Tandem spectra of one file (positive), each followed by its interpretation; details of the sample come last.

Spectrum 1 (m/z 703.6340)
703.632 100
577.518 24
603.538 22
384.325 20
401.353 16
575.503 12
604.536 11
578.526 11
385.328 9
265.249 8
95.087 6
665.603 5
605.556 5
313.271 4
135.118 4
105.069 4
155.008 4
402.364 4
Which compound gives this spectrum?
[M+H]+ of C44H82N2O4; a weak lead is CCCCCCCCC=CCCCCCCCC(=O)OCC(CN1CCN(C)CC1)OC(=O)CCCCCCCC=CCCCCCCCC or something close to it. A better scan would help confirm this. Retention time: 9.6 min.
Chance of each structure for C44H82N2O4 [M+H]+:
CCCCCCCCC=CCCCCCCCC(=O)OCC(CN1CCN(C)CC1)OC(=O)CCCCCCCC=CCCCCCCCC (0.66)
none of these (0.34)

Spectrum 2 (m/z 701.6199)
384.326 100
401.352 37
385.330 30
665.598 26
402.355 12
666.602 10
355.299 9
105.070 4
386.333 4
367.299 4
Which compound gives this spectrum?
Mass differences fit 2 H2O to 665.598. Peaks explained: 665.598 C44H77N2O2+, 401.352 C26H45N2O+, 384.326 C26H42NO+, 355.299 C25H39O+. Best ion formula, uncertain: C44H81N2O4+. Likely class: Fatty Acyls. Retention time: 9.6 min.
Chance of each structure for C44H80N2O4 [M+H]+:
CCCCCCC(O)CCCCCCCCCCC(=O)NCc1cccc(CNC(=O)CCCCCCCCCCC(O)CCCCCC)c1 (0.28)
CCCCCCC(O)CCCCCCCCCCC(=O)NCc1ccc(CNC(=O)CCCCCCCCCCC(O)CCCCCC)cc1 (0.17)
CCCCCCCC(O)CCCCCCCCCC(=O)NCc1cccc(CNC(=O)CCCCCCCCCC(O)CCCCCCC)c1 (0.03)
none of these (0.52)

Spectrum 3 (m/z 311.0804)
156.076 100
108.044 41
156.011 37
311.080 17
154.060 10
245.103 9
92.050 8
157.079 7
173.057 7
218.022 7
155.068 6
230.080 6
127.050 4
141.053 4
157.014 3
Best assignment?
Fragment formulas: 156.076 C6H10N3O2+, 156.011 C6H6NO2S+, 108.044 C6H6NO+. Likely Sulfadimethoxine, COc1cc(NS(=O)(=O)c2ccc(N)cc2)nc(OC)n1 (C12H14N4O4S, [M+H]+). Likely class: Benzene and substituted derivatives. Retention time: 4.4 min.
Chance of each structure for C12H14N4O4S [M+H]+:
Sulfadimethoxine, COc1cc(NS(=O)(=O)c2ccc(N)cc2)nc(OC)n1 (0.79)
sulphamoprine, COc1cc(OC)nc(NS(=O)(=O)c2ccc(N)cc2)n1 (0.09)
Sulfadoxine, COc1ncnc(NS(=O)(=O)c2ccc(N)cc2)c1OC (0.05)
none of these (0.07)

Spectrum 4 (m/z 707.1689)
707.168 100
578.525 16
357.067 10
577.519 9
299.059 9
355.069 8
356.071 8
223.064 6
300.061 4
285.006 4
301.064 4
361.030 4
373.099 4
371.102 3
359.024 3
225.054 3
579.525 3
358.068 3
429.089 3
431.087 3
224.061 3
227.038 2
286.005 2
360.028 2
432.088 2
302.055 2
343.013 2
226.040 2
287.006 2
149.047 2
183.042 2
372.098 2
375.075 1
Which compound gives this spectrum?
Reads as siloxane background ion. A better scan would help confirm this. Retention time: 10.0 min.

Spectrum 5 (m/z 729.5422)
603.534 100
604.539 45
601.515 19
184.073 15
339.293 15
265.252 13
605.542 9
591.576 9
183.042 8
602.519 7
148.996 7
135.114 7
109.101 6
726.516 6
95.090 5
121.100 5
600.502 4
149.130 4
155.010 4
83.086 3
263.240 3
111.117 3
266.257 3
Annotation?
[M+H]+ of C41H77O8P; a weak lead is CCCCCCCCC=CCCCCCCCC(=O)OCC(COP(=O)(O)OCC)OC(=O)CCCCCCCC=CCCCCCCCC or something close to it. Likely class: Glycerophospholipids. Retention time: 10.0 min.
Chance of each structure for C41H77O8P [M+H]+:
CCCCCCCCC=CCCCCCCCC(=O)OCC(COP(=O)(O)OCC)OC(=O)CCCCCCCC=CCCCCCCCC (0.65)
CCCCCCCCC=CCCCCCCCC(=O)OCC(COP(=O)(OC)OC)OC(=O)CCCCCCCC=CCCCCCCCC (0.07)
CCCCCCCC=CCCCCCCCC(=O)OCC(COP(=O)(O)OCC)OC(=O)CCCCCCCC=CCCCCCCCCC (0.05)
none of these (0.23)

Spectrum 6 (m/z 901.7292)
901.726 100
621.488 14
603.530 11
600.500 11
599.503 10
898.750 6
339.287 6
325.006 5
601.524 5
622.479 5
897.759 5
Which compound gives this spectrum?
Likely formula C59H96O6 ([M+H]+, ion C59H97O6+). Likely class: Glycerolipids. Retention time: 10.0 min.

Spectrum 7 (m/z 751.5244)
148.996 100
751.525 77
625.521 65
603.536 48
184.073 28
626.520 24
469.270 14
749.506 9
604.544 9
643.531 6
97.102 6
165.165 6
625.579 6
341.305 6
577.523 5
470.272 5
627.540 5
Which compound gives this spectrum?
Likely formula C41H77O8P ([M+Na]+, ion C41H77NaO8P+). Retention time: 10.1 min.
Chance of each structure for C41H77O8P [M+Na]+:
CCCCCCCCC=CCCCCCCCC(=O)OCC(COP(=O)(O)OCC)OC(=O)CCCCCCCC=CCCCCCCCC (0.30)
CCCCCCCCC=CCCCCCCCC(=O)OCC(COP(=O)(OC)OC)OC(=O)CCCCCCCC=CCCCCCCCC (0.07)
none of these (0.63)

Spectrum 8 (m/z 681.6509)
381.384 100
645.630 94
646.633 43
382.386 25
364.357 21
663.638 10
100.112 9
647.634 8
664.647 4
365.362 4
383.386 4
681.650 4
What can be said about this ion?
Mass differences fit H2O to 663.638, 2 H2O to 645.630. [M+H]+ of C42H84N2O4; a weak lead is CCCCCCC(O)CCCCCCCCCCC(=O)NCCCCCCNC(=O)CCCCCCCCCCC(O)CCCCCC or something close to it. Likely class: Fatty Acyls. Retention time: 9.6 min.
Chance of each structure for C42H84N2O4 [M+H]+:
CCCCCCC(O)CCCCCCCCCCC(=O)NCCCCCCNC(=O)CCCCCCCCCCC(O)CCCCCC (0.51)
CCCCCCCCC(O)CCCCCCCCC(=O)NCCCCCCNC(=O)CCCCCCCCC(O)CCCCCCCC (0.04)
none of these (0.45)

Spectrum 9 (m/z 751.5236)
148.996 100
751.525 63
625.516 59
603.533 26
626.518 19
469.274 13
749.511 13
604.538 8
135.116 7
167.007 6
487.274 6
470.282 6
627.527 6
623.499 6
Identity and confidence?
The ion is C41H77NaO8P+. Retention time: 10.6 min.

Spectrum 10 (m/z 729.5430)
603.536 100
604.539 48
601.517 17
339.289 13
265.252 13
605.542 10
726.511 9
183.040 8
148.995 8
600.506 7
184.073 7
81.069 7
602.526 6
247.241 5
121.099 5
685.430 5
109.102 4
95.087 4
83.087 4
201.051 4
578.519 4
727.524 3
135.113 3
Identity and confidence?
[M+H]+ of C41H77O8P; a weak lead is CCCCCCCCC=CCCCCCCCC(=O)OCC(COP(=O)(O)OCC)OC(=O)CCCCCCCC=CCCCCCCCC or something close to it. Likely class: Glycerophospholipids. Retention time: 10.6 min.
Chance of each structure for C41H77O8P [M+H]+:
CCCCCCCCC=CCCCCCCCC(=O)OCC(COP(=O)(O)OCC)OC(=O)CCCCCCCC=CCCCCCCCC (0.65)
CCCCCCCCC=CCCCCCCCC(=O)OCC(COP(=O)(OC)OC)OC(=O)CCCCCCCC=CCCCCCCCC (0.07)
CCCCCCCC=CCCCCCCCC(=O)OCC(COP(=O)(O)OCC)OC(=O)CCCCCCCC=CCCCCCCCCC (0.05)
none of these (0.23)

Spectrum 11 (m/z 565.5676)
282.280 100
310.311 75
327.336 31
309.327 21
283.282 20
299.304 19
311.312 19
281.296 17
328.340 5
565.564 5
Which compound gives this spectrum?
[M+H]+ of C36H72N2O2; a weak lead is N-[2-(hexadecanoylamino)ethyl]octadecanamide, CCCCCCCCCCCCCCCCCC(=O)NCCNC(=O)CCCCCCCCCCCCCCC or something close to it. Likely class: Fatty Acyls. Retention time: 9.3 min.
Chance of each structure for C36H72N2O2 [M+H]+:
N-[2-(hexadecanoylamino)ethyl]octadecanamide, CCCCCCCCCCCCCCCCCC(=O)NCCNC(=O)CCCCCCCCCCCCCCC (0.43)
none of these (0.57)

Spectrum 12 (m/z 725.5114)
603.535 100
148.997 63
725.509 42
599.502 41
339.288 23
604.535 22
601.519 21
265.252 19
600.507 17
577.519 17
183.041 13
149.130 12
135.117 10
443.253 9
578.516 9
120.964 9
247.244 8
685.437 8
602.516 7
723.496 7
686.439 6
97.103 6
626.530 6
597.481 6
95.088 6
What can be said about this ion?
Best ion formula, uncertain: C41H74O8P+. This ion alone may not settle the call. Retention time: 10.3 min.

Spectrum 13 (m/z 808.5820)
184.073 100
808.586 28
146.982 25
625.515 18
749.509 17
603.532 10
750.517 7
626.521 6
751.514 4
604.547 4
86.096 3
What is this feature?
Mass differences fit C3H9N to 749.509. The ion is C44H84NNaO8P+. Likely class: Glycerophospholipids. A better scan would help confirm this. Retention time: 8.9 min.

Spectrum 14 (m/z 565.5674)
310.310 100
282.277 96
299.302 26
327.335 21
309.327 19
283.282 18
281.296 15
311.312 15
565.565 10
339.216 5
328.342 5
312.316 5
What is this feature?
Assigned ions: 327.335 C20H43N2O+, 310.310 C20H40NO+, 282.277 C18H36NO+. [M+H]+ of C36H72N2O2; a weak lead is N-[2-(hexadecanoylamino)ethyl]octadecanamide, CCCCCCCCCCCCCCCCCC(=O)NCCNC(=O)CCCCCCCCCCCCCCC or something close to it. Likely class: Fatty Acyls. Retention time: 8.8 min.
Chance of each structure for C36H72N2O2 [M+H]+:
N-[2-(hexadecanoylamino)ethyl]octadecanamide, CCCCCCCCCCCCCCCCCC(=O)NCCNC(=O)CCCCCCCCCCCCCCC (0.43)
none of these (0.57)

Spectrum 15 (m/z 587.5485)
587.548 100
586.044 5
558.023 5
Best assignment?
The ion is C36H72N2NaO2+. This ion alone may not settle the call. Retention time: 8.9 min.

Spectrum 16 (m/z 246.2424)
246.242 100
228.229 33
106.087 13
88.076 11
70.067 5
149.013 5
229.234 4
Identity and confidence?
The ion is C14H32NO2+. A better scan would help confirm this. Retention time: 5.1 min.

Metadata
Acquired on: maXis
Study design: Untargeted LC-MS/MS metabolomics of a plate of diverse food items from the Global FoodOmics project. Samples are different foods extracted with ethanol, with solvent blanks and standard mixes run between them.
Run type: blank
Method: C18 UHPLC, positive mode, maXis Impact
Dataset: GFOP - Food - plate25 complex mixed
MassIVE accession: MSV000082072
